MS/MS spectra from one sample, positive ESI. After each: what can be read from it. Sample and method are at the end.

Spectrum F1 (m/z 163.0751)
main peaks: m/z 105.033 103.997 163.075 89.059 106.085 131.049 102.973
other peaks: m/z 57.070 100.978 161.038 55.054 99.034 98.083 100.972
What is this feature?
Likely formula C10H10O2 ([M+H]+, ion C10H11O2+). Retention 598 s.

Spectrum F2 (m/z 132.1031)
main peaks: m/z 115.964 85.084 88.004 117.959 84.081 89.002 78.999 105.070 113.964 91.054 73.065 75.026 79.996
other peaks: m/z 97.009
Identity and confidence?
Low-mass fragments fit 84.081 C5H10N+. Possible markers: 84.081 (lysine or pipecolate immonium). Retention 602 s.

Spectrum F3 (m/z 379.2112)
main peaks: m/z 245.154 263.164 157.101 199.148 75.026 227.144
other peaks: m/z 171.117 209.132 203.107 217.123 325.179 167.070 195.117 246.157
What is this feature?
Likely formula C21H30O6 ([M+H]+, ion C21H31O6+). Retention 605 s.
Fragment ions: 157.101 C12H13+ | 167.070 C9H11O3+ | 171.117 C13H15+ | 195.117 C15H15+ | 199.148 C15H19+ | 203.107 C13H15O2+ | 217.123 C14H17O2+ | 227.144 C16H19O+ | 245.154 C16H21O2+ | 263.164 C16H23O3+ | 325.179 C21H25O3+ loss of 3 H2O

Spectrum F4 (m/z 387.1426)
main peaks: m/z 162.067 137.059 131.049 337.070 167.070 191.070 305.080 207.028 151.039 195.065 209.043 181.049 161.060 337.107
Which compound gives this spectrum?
Likely calcium adduct ion: CaC13H28N2O7Na+. Retention 592 s.

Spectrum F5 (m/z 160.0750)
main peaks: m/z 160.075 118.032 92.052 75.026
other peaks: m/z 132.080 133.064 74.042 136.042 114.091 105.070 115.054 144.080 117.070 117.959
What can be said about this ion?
Losses from the precursor: HCN to 133.064, CO to 132.080, CH3NO to 115.054. Low-mass fragments fit 132.080 C9H10N+, 115.054 C9H7+, 105.070 C8H9+. Retention 602 s.

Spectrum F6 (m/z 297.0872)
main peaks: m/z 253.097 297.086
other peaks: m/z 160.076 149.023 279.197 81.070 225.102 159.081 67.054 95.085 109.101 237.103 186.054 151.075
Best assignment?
Losses from the precursor: CO2 to 253.097. Low-mass fragments fit 81.070 C6H9+. Tentative formulas, best first: C16H13N2O4+ (78% of fragment height). Retention 600 s.

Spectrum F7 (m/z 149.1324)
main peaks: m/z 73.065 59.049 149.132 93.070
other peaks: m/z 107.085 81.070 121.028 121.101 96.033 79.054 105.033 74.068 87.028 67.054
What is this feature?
Composition C11H17+; not identified further. Possibly formed in the source. Retention 597 s.

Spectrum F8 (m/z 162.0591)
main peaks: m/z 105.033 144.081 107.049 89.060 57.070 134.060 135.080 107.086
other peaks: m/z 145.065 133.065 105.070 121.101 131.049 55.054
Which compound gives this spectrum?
Low-mass fragments fit 89.060 C4H9O2+, 57.070 C4H9+, 55.054 C4H7+. Possible markers: 89.060 (polyethylene glycol unit). Retention 606 s.

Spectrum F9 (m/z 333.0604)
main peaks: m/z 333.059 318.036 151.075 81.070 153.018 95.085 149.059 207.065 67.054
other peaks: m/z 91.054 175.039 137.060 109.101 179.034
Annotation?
Tentative formulas, best first: C16H13O8+ (85% of fragment height). Assuming C16H13O8+: assigned ions: 179.034 C9H7O4+, 175.039 C10H7O3+, 153.018 C7H5O4+, 149.059 C9H9O2+, 137.060 C8H9O2+, 91.054 C7H7+, 67.054 C5H7+. Retention 604 s.

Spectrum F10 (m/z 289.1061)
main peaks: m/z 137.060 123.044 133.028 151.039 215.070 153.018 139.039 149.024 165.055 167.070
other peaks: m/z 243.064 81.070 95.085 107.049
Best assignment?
Likely formula C16H16O5 ([M+H]+, ion C16H17O5+). This scan alone may not settle the call. Retention 591 s.
Fragment ions: 81.070 C6H9+ | 95.085 C7H11+ | 107.049 C7H7O+ | 123.044 C7H7O2+ | 133.028 C8H5O2+ | 137.060 C8H9O2+ | 139.039 C7H7O3+ | 149.024 C8H5O3+ | 151.039 C8H7O3+ | 153.018 C7H5O4+ | 165.055 C9H9O3+ | 167.070 C9H11O3+ | 215.070 C13H11O3+ loss of C3H6O2 | 243.064 C14H11O4+ loss of C2H6O

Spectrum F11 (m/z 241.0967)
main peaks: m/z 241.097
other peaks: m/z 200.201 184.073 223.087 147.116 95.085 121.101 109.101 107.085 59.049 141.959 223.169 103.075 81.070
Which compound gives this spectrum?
Losses from the precursor: H2O to 223.087. Low-mass fragments fit 147.116 C11H15+, 121.101 C9H13+, 109.101 C8H13+, 107.085 C8H11+, 81.070 C6H9+, 59.049 C3H7O+. Retention 596 s.

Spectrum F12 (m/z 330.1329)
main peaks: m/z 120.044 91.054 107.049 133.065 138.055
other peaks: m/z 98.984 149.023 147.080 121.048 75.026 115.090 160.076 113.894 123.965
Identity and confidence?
Best ion formula, uncertain: C18H20NO5+. Retention 598 s.
Fragment ions: 91.054 C7H7+ | 107.049 C7H7O+ | 120.044 C7H6NO+ | 133.065 C9H9O+ | 138.055 C7H8NO2+ | 147.080 C10H11O+ | 149.023 C8H5O3+

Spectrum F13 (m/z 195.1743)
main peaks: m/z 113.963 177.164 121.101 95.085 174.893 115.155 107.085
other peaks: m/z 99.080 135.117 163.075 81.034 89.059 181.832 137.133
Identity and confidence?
Composition C13H23O+; not identified further. Retention 585 s.
Fragment ions: 81.034 C5H5O+ | 95.085 C7H11+ | 99.080 C6H11O+ loss of C7H12 | 107.085 C8H11+ loss of C5H12O | 121.101 C9H13+ loss of C4H10O | 135.117 C10H15+ loss of C3H8O | 137.133 C10H17+ loss of C3H6O | 177.164 C13H21+ loss of H2O
Candidates for C13H22O [M+H]+, with the chance of each: Theaspirane, CC1=CCCC(C)(C)C12CCC(C)O2, p=9% | CC1(C)CCC=C2C(CO)CCCC21, p=5% | something else, p=86%

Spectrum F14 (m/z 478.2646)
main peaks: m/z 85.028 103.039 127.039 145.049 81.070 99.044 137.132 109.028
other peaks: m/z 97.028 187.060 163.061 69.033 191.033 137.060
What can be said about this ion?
[M+NH4]+ of C22H36O10; a weak lead is C=CC(C)(CCC=C(C)C)OC1OC(COC(=O)CC(C)(O)CC(=O)O)C(O)C(O)C1O or something close to it. Class: Saccharolipids. Retention 586 s.
Fragment ions: 69.033 C4H5O+ | 81.070 C6H9+ | 85.028 C4H5O2+ | 97.028 C5H5O2+ | 99.044 C5H7O2+ | 103.039 C4H7O3+ | 109.028 C6H5O2+ | 127.039 C6H7O3+ | 137.132 C10H17+ | 145.049 C6H9O4+ | 163.061 C6H11O5+ | 187.060 C8H11O5+ | 191.033 C10H7O4+
Candidates for C22H36O10 [M+NH4]+, with the chance of each: C=CC(C)(CCC=C(C)C)OC1OC(COC(=O)CC(C)(O)CC(=O)O)C(O)C(O)C1O, p=37% | CC(C)=CCCC(C)=CCOC1OC(COC(=O)CC(C)(O)CC(=O)O)C(O)C(O)C1O (in silico), p=3% | something else, p=60%

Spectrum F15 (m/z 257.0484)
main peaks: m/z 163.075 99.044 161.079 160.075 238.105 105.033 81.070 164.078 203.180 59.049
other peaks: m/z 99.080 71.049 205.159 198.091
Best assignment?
Low-mass fragments fit 99.044 C5H7O2+, 81.070 C6H9+, 71.049 C4H7O+, 59.049 C3H7O+. Retention 601 s.

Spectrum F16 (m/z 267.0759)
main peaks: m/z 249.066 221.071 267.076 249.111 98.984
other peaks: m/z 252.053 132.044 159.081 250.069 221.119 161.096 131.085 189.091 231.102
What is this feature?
Likely formula C15H10N2O3 ([M+H]+, ion C15H11N2O3+). Retention 586 s.
Fragment ions: 132.044 C8H6NO+ | 221.071 C14H9N2O+ loss of CH2O2 | 249.066 C15H9N2O2+ loss of H2O | 252.053 C14H8N2O3+• | 267.076 C15H11N2O3+ (precursor)

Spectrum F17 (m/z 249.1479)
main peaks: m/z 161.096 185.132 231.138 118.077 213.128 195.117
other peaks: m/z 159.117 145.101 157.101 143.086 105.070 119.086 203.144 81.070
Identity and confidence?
Likely formula C15H20O3 ([M+H]+, ion C15H21O3+). This scan alone may not settle the call. Retention 594 s.
Fragment ions: 81.070 C6H9+ | 105.070 C8H9+ | 118.077 C9H10+• | 119.086 C9H11+ | 143.086 C11H11+ | 145.101 C11H13+ | 157.101 C12H13+ loss of C3H8O3 | 159.117 C12H15+ loss of C3H6O3 | 161.096 C11H13O+ loss of C4H8O2 | 185.132 C14H17+ loss of CH2O2 + H2O | 195.117 C15H15+ loss of 3 H2O | 203.144 C14H19O+ loss of CH2O2 | 213.128 C15H17O+ loss of 2 H2O | 231.138 C15H19O2+ loss of H2O
Candidates for C15H20O3 [M+H]+, with the chance of each: Eremofortin B, CC(C)=C1CC2(C)C(=CC1=O)C1OC1C(O)C2C (in silico), p=15% | Anthecotuloide, C=C1C(=O)OCC1CC=C(C)CC(=O)C=C(C)C, p=6% | something else, p=79%

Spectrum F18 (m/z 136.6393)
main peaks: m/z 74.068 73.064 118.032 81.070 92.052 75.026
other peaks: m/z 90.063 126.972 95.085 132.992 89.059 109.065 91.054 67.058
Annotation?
Not annotated. Retention 593 s.

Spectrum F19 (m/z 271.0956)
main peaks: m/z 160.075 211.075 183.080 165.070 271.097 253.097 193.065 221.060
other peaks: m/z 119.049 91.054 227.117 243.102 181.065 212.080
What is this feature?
Composition C16H15O4+; not identified further. Retention 598 s.
Fragment ions: 91.054 C7H7+ | 119.049 C8H7O+ | 165.070 C13H9+ | 181.065 C13H9O+ loss of C3H6O3 | 183.080 C13H11O+ loss of C3H4O3 | 193.065 C14H9O+ loss of C2H6O3 | 211.075 C14H11O2+ loss of C2H4O2 | 221.060 C15H9O2+ loss of CH6O2 | 243.102 C15H15O3+ loss of CO | 271.097 C16H15O4+ (precursor)

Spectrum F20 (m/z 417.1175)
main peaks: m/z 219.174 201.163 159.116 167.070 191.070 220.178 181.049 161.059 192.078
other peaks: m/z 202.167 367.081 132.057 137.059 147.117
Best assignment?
Best ion formula, uncertain: C21H21O9+. Retention 586 s.

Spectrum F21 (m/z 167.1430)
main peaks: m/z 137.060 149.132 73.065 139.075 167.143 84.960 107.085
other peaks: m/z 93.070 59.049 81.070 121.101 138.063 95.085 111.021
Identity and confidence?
Composition C11H19O+; not identified further. Possibly formed in the source. Retention 600 s.

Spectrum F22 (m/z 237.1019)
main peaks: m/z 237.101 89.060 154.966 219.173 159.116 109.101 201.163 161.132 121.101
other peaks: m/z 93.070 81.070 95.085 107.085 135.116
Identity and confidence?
Low-mass fragments fit 161.132 C12H17+, 159.116 C12H15+, 135.116 C10H15+, 121.101 C9H13+, 109.101 C8H13+, 107.085 C8H11+, 95.085 C7H11+, 93.070 C7H9+, 81.070 C6H9+. Retention 600 s.

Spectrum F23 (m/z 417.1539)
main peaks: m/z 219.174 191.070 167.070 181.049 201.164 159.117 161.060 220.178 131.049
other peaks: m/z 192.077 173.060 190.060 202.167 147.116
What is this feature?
Best ion formula, uncertain: C22H25O8+. Retention 588 s.
Fragment ions: 131.049 C9H7O+ | 147.116 C11H15+ | 159.117 C12H15+ | 161.060 C10H9O2+ | 167.070 C9H11O3+ | 173.060 C11H9O2+ | 181.049 C9H9O4+ | 191.070 C11H11O3+ | 192.077 C11H12O3+• | 201.164 C15H21+

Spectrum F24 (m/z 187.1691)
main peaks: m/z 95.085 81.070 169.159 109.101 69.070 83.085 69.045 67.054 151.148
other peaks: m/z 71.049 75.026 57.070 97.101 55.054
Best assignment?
Likely formula C11H22O2 ([M+H]+, ion C11H23O2+). Retention 603 s.
Fragment ions: 55.054 C4H7+ | 57.070 C4H9+ | 67.054 C5H7+ | 69.070 C5H9+ | 71.049 C4H7O+ | 81.070 C6H9+ | 83.085 C6H11+ | 95.085 C7H11+ loss of C4H12O2 | 97.101 C7H13+ loss of C4H10O2 | 109.101 C8H13+ loss of C3H10O2 | 151.148 C11H19+ loss of 2 H2O | 169.159 C11H21O+ loss of H2O

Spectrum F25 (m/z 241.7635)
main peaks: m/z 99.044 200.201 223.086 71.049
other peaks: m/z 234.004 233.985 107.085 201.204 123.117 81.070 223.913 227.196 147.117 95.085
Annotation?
No annotation. Retention 601 s.

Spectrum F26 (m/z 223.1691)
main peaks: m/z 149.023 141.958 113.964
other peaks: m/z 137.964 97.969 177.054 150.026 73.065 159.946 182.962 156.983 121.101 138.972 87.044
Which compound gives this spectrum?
Best ion formula, uncertain: C14H23O2+. This scan alone may not settle the call. Some main peaks are unassigned, so the spectrum may be mixed. Retention 600 s.

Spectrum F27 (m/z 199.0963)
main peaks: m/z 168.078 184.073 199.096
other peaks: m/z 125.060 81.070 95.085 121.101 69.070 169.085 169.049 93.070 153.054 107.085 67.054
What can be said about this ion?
Losses from the precursor: CH2O to 169.085. Tentative formulas, best first: C10H15O4+ (83% of fragment height). The first would be C10H14O4 as [M+H]+. Assuming C10H15O4+: main product ions: 169.085 C9H13O3+, 169.049 C8H9O4+, 153.054 C8H9O3+, 125.060 C7H9O2+, 121.101 C9H13+, 107.085 C8H11+, 95.085 C7H11+, 93.070 C7H9+, 81.070 C6H9+, 69.070 C5H9+, 67.054 C5H7+. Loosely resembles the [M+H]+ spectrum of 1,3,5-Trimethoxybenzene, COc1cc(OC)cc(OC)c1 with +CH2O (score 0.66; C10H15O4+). Retention 591 s.

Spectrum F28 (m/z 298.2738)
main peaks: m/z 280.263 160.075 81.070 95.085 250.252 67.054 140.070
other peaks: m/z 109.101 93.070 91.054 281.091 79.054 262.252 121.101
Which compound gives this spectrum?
Likely formula C18H35NO2 ([M+H]+, ion C18H36NO2+). Retention 587 s.
Fragment ions: 67.054 C5H7+ | 79.054 C6H7+ | 81.070 C6H9+ | 91.054 C7H7+ | 93.070 C7H9+ | 95.085 C7H11+ | 109.101 C8H13+ | 121.101 C9H13+ | 250.252 C17H32N+ loss of CH4O2 | 262.252 C18H32N+ loss of 2 H2O | 280.263 C18H34NO+ loss of H2O

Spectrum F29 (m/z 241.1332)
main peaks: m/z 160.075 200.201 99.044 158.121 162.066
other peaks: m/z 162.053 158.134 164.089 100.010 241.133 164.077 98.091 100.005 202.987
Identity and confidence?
Best ion formula, uncertain: C15H17N2O+. Some main peaks are unassigned, so the spectrum may be mixed. Retention 606 s.

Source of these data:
The study covers: Aspergillaceae sp., Meruliaceae sp.
Mass spectrometer: Q Exactive Plus
Preparation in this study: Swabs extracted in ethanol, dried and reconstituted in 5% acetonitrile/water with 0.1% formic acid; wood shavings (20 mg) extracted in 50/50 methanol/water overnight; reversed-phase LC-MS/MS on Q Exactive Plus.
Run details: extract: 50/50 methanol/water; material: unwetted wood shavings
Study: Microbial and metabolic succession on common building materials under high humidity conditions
